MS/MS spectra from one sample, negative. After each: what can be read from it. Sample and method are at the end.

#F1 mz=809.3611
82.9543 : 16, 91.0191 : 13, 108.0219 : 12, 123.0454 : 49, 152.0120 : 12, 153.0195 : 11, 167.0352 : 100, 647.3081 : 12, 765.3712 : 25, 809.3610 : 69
Best ion formula, uncertain: C40H57O17-. Collision energy 27.5.
Annotated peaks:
- 809.3610: C40H57O17- precursor
- 765.3712: C39H57O15-
- 647.3081: C34H47O12-
- 167.0352: C8H7O4-
- 153.0195: C7H5O4-
- 152.0120: C7H4O4-•
- 123.0454: C7H7O2-
- 108.0219: C6H4O2-•

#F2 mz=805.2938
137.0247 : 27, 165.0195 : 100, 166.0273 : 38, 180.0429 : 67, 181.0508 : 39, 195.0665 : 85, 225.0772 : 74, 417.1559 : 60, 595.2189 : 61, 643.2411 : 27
[M-H]- of C39H50O18; a weak lead is COc1cc(C(O)C(CO)Oc2c(OC)cc(C3OCC4C(c5cc(OC)c(OC6OC(CO)C(O)C(O)C6O)c(OC)c5)OCC34)cc2OC)cc(OC)c1O or something close to it. Class: Lignan glycosides. Collision energy 27.5.
Annotated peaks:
- 643.2411: C33H39O13-
- 595.2189: C32H35O11-
- 417.1559: C22H25O8-
- 225.0772: C11H13O5-
- 195.0665: C10H11O4-
- 181.0508: C9H9O4-
- 180.0429: C9H8O4-•
- 166.0273: C8H6O4-•
- 165.0195: C8H5O4-
- 137.0247: C7H5O3-

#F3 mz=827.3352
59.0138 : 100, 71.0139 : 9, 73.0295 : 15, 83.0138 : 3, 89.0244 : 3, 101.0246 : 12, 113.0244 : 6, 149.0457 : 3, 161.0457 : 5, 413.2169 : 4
C39H55O19-; most likely C38H54O17 as [M+HCOO]-. No structure assigned. Collision energy 27.5.
Annotated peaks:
- 161.0457: C6H9O5-
- 113.0244: C5H5O3-
- 101.0246: C4H5O3-
- 73.0295: C3H5O2-
- 71.0139: C3H3O2-
- 59.0138: C2H3O2-

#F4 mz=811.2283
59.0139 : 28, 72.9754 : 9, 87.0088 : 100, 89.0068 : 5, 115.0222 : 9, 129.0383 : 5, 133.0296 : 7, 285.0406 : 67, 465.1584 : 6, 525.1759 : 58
Fragments with one fitting formula: 87.0088 C3H3O3-, 59.0139 C2H3O2-. Collision energy 27.5.

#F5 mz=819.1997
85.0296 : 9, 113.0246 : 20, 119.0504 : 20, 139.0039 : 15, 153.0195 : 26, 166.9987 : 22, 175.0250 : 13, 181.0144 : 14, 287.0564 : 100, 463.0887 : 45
Fragments with one fitting formula: 113.0246 C5H5O3-, 85.0296 C4H5O2-. Commonly read as 113.0246 (hexuronic acid or hexose fragment), though other structures fit. Collision energy 27.5.

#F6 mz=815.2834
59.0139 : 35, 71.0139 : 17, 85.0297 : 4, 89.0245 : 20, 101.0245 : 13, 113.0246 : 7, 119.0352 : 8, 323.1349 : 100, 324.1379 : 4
Fragments with one fitting formula: 119.0352 C4H7O4-, 113.0246 C5H5O3-, 101.0245 C4H5O3-, 89.0245 C3H5O3-, 71.0139 C3H3O2-, 59.0139 C2H3O2-. Commonly read as 89.0245 (lactate), though other structures fit. Collision energy 27.5.

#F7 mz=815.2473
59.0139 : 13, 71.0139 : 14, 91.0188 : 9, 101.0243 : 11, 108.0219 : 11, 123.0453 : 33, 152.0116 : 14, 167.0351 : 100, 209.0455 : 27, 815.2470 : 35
Fragments with one fitting formula: 123.0453 C7H7O2-, 101.0243 C4H5O3-, 71.0139 C3H3O2-, 59.0139 C2H3O2-. Collision energy 27.5.

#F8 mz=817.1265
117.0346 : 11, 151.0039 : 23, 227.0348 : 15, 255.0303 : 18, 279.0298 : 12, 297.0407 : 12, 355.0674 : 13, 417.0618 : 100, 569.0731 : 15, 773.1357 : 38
C39H29O20-; most likely C39H30O20 as [M-H]-. No structure assigned. Collision energy 27.5.
Candidates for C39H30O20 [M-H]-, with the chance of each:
- O=C(O)CC(=O)OCC1OC(Oc2c(-c3ccc(O)cc3)oc3c(C45OC4(c4ccc(O)cc4)Oc4cc(O)cc(O)c4C5=O)c(O)cc(O)c3c2=O)C(O)C(O)C1O (in silico) (0.05)
- O=C(O)CC(=O)OCC1OC(Oc2c(O)cc(-c3cc(=O)c4c(O)cc(O)cc4o3)cc2-c2c(O)cc3oc(-c4ccc(O)c(O)c4)cc(=O)c3c2O)C(O)C(O)C1O (in silico) (0.05)
- other (0.90)
Annotated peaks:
- 773.1357: C38H29O18-
- 569.0731: C30H17O12-
- 417.0618: C23H13O8-
- 355.0674: C15H15O10-
- 297.0407: C16H9O6-
- 227.0348: C13H7O4-
- 117.0346: C8H5O-

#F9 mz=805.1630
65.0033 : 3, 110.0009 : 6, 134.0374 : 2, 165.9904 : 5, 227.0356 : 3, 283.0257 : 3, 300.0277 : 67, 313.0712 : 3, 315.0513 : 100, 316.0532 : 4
Best ion formula, uncertain: C39H33O19-. Collision energy 27.5.
Annotated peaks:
- 315.0513: C16H11O7-
- 300.0277: C15H8O7-•

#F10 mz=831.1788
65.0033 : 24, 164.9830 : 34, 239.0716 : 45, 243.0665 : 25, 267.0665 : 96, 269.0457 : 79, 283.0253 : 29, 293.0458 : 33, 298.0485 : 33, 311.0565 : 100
No confident match or formula. Collision energy 27.5.

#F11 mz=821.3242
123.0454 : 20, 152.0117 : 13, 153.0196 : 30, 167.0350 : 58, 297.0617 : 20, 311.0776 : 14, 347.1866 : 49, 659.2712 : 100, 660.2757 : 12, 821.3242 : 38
Mass differences fit C6H10O5 to 659.2712. Fragments with one fitting formula: 123.0454 C7H7O2-. Collision energy 27.5.

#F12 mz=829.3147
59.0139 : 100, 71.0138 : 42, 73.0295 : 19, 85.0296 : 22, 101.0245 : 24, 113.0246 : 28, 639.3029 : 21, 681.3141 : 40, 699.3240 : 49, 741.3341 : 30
Fragments with one fitting formula: 113.0246 C5H5O3-, 101.0245 C4H5O3-, 85.0296 C4H5O2-, 73.0295 C3H5O2-, 71.0138 C3H3O2-, 59.0139 C2H3O2-. Commonly read as 113.0246 (hexuronic acid or hexose fragment), though other structures fit. Collision energy 27.5.

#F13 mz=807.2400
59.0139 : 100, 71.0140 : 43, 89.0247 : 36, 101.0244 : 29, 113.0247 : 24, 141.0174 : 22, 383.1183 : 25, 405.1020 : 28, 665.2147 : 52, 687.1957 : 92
Fragments with one fitting formula: 113.0247 C5H5O3-, 101.0244 C4H5O3-, 89.0247 C3H5O3-, 71.0140 C3H3O2-, 59.0139 C2H3O2-. Commonly read as 113.0247 (hexuronic acid or hexose fragment), 89.0247 (lactate), though other structures fit. Collision energy 27.5.

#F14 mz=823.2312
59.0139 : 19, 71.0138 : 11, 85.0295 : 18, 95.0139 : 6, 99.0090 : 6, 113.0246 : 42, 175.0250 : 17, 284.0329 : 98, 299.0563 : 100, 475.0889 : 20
Fragments with one fitting formula: 113.0246 C5H5O3-, 99.0090 C4H3O3-, 95.0139 C5H3O2-, 85.0295 C4H5O2-, 71.0138 C3H3O2-, 59.0139 C2H3O2-. Commonly read as 113.0246 (hexuronic acid or hexose fragment), though other structures fit. Collision energy 27.5.

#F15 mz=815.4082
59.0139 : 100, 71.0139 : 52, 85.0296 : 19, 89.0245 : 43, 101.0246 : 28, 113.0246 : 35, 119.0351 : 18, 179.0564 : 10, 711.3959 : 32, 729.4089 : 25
Mass differences fit C3H2O3 to 729.4089. Fragments with one fitting formula: 119.0351 C4H7O4-, 113.0246 C5H5O3-, 101.0246 C4H5O3-, 89.0245 C3H5O3-, 85.0296 C4H5O2-, 71.0139 C3H3O2-, 59.0139 C2H3O2-. Commonly read as 113.0246 (hexuronic acid or hexose fragment), 89.0245 (lactate), though other structures fit. Collision energy 27.5.

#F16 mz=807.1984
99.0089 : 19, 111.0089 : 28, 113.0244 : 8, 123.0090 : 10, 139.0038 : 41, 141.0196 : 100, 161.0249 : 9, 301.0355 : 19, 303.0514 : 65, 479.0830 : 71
Fragments with one fitting formula: 141.0196 C6H5O4-, 113.0244 C5H5O3-, 111.0089 C5H3O3-, 99.0089 C4H3O3-. Collision energy 27.5.

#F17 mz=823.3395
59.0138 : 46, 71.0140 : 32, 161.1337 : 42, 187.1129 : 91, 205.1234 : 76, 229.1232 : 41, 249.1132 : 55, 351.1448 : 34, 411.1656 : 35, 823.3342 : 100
Fragments with one fitting formula: 161.1337 C12H17-, 71.0140 C3H3O2-, 59.0138 C2H3O2-. Collision energy 27.5.

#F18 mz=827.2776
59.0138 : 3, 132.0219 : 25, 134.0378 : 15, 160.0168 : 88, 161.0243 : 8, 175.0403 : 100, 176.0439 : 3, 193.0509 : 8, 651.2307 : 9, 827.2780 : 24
Best ion formula, uncertain: C41H47O18-. Collision energy 27.5.
Annotated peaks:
- 827.2780: C41H47O18- precursor
- 651.2307: C31H39O15-
- 193.0509: C10H9O4-
- 175.0403: C10H7O3-
- 161.0243: C9H5O3-
- 134.0378: C8H6O2-•

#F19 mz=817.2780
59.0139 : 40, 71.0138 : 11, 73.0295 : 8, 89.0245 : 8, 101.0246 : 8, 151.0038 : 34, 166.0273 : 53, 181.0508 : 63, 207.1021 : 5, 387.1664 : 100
Best ion formula, uncertain: C36H49O21-. Collision energy 27.5.
Annotated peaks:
- 387.1664: C18H27O9-
- 207.1021: C12H15O3-
- 181.0508: C9H9O4-
- 166.0273: C8H6O4-•
- 101.0246: C4H5O3-
- 89.0245: C3H5O3-
- 73.0295: C3H5O2-
- 71.0138: C3H3O2-
- 59.0139: C2H3O2-

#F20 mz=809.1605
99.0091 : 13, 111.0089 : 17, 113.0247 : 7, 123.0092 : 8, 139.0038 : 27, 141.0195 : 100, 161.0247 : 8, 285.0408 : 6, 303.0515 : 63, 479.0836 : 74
Fragments with one fitting formula: 141.0195 C6H5O4-, 113.0247 C5H5O3-, 111.0089 C5H3O3-, 99.0091 C4H3O3-. Collision energy 27.5.

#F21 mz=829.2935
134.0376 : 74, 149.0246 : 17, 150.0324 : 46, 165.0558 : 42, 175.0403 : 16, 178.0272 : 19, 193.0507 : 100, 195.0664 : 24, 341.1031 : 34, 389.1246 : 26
Best ion formula, uncertain: C41H49O18-. Collision energy 27.5.
Annotated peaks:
- 389.1246: C20H21O8-
- 341.1031: C19H17O6-
- 195.0664: C10H11O4-
- 193.0507: C10H9O4-
- 178.0272: C9H6O4-•
- 175.0403: C10H7O3-
- 165.0558: C9H9O3-
- 150.0324: C8H6O3-•
- 149.0246: C8H5O3-
- 134.0376: C8H6O2-•

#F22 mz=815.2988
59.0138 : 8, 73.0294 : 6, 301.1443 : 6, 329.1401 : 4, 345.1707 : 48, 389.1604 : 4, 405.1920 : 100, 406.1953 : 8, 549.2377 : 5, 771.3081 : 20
Best ion formula, uncertain: C37H51O20-. Collision energy 27.5.
Annotated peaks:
- 771.3081: C36H51O18-
- 405.1920: C22H29O7-
- 389.1604: C21H25O7-
- 345.1707: C20H25O5-
- 329.1401: C19H21O5-
- 301.1443: C18H21O4-
- 73.0294: C3H5O2-
- 59.0138: C2H3O2-

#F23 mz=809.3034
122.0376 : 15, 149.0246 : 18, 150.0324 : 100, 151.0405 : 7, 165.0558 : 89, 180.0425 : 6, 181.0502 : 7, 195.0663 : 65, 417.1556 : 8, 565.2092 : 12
[M-H]- of C42H50O16; a weak lead is COc1cc(C(O)C(CO)Oc2c(OC)cc(C3OCC4C(c5cc(OC)c(OC(CO)C(O)c6ccc(O)c(OC)c6)c(OC)c5)OCC34)cc2OC)ccc1O or something close to it. Collision energy 27.5.
Candidates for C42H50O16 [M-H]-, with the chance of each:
- COc1cc(C(O)C(CO)Oc2c(OC)cc(C3OCC4C(c5cc(OC)c(OC(CO)C(O)c6ccc(O)c(OC)c6)c(OC)c5)OCC34)cc2OC)ccc1O (0.17)
- COc1cc(C(O)C(CO)Oc2ccc(C(O)C(CO)Oc3c(OC)cc(C4OCC5C(c6cc(OC)c(O)c(OC)c6)OCC45)cc3OC)cc2OC)ccc1O (0.08)
- COc1cc(C(O)C(CO)Oc2c(OC)cc(C3OCC4C(c5cc(OC)c(OC(CO)C(O)c6cccc(O)c6OC)c(OC)c5)OCC34)cc2OC)ccc1O (0.03)
- other (0.72)
Annotated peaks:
- 565.2092: C31H33O10-
- 417.1556: C22H25O8-
- 195.0663: C10H11O4-
- 181.0502: C9H9O4-
- 165.0558: C9H9O3-
- 151.0405: C8H7O3-
- 150.0324: C8H6O3-•
- 149.0246: C8H5O3-
- 122.0376: C7H6O2-•

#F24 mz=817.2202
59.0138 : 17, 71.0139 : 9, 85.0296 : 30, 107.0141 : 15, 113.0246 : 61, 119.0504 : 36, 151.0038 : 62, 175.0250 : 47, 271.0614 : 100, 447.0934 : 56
Best ion formula, uncertain: C38H41O20-. Collision energy 27.5.
Annotated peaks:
- 447.0934: C21H19O11-
- 271.0614: C15H11O5-
- 175.0250: C6H7O6-
- 119.0504: C8H7O-
- 113.0246: C5H5O3-
- 85.0296: C4H5O2-
- 71.0139: C3H3O2-
- 59.0138: C2H3O2-

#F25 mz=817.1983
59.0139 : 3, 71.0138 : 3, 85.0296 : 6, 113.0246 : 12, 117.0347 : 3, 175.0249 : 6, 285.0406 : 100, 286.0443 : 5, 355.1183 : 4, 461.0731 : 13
Fragments with one fitting formula: 113.0246 C5H5O3-, 85.0296 C4H5O2-. Collision energy 27.5.

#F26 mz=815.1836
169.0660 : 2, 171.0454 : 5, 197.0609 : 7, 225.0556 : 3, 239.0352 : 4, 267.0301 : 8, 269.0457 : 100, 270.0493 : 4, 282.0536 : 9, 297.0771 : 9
Best ion formula, uncertain: C41H35O18-. Collision energy 27.5.
Annotated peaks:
- 297.0771: C17H13O5-
- 269.0457: C15H9O5-
- 197.0609: C13H9O2-
- 171.0454: C11H7O2-

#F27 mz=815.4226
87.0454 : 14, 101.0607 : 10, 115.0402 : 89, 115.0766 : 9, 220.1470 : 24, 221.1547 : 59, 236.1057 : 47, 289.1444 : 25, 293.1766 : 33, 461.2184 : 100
Best ion formula, uncertain: C44H63O14-. Collision energy 27.5.
Annotated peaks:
- 461.2184: C25H33O8-
- 293.1766: C17H25O4-
- 289.1444: C17H21O4-
- 236.1057: C13H16O4-•
- 221.1547: C14H21O2-
- 220.1470: C14H20O2-•
- 115.0766: C6H11O2-
- 115.0402: C5H7O3-
- 101.0607: C5H9O2-
- 87.0454: C4H7O2-

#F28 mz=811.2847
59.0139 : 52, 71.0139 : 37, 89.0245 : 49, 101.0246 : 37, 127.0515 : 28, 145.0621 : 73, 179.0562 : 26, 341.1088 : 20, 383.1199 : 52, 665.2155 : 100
Fragments with one fitting formula: 145.0621 C5H9N2O3-, 127.0515 C5H7N2O2-, 101.0246 C4H5O3-, 89.0245 C3H5O3-, 71.0139 C3H3O2-, 59.0139 C2H3O2-. Commonly read as 89.0245 (lactate), though other structures fit. Collision energy 27.5.

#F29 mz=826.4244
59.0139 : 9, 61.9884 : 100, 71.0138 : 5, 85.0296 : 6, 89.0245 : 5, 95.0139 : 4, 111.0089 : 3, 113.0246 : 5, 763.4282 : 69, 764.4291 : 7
Best ion formula, uncertain: C41H64NO16-. Collision energy 27.5.
Annotated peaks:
- 113.0246: C5H5O3-
- 89.0245: C3H5O3-
- 85.0296: C4H5O2-
- 71.0138: C3H3O2-
- 59.0139: C2H3O2-

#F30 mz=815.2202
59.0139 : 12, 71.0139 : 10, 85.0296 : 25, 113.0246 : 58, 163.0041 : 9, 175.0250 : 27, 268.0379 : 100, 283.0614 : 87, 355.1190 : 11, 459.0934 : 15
Best ion formula, uncertain: C42H39O17-. Collision energy 27.5.
Annotated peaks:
- 459.0934: C22H19O11-
- 355.1190: C20H19O6-
- 283.0614: C16H11O5-
- 268.0379: C15H8O5-•
- 175.0250: C6H7O6-
- 113.0246: C5H5O3-
- 85.0296: C4H5O2-
- 71.0139: C3H3O2-
- 59.0139: C2H3O2-

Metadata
Study organism: Scutellaria barbata
Instrument: Q Exactive
Dataset: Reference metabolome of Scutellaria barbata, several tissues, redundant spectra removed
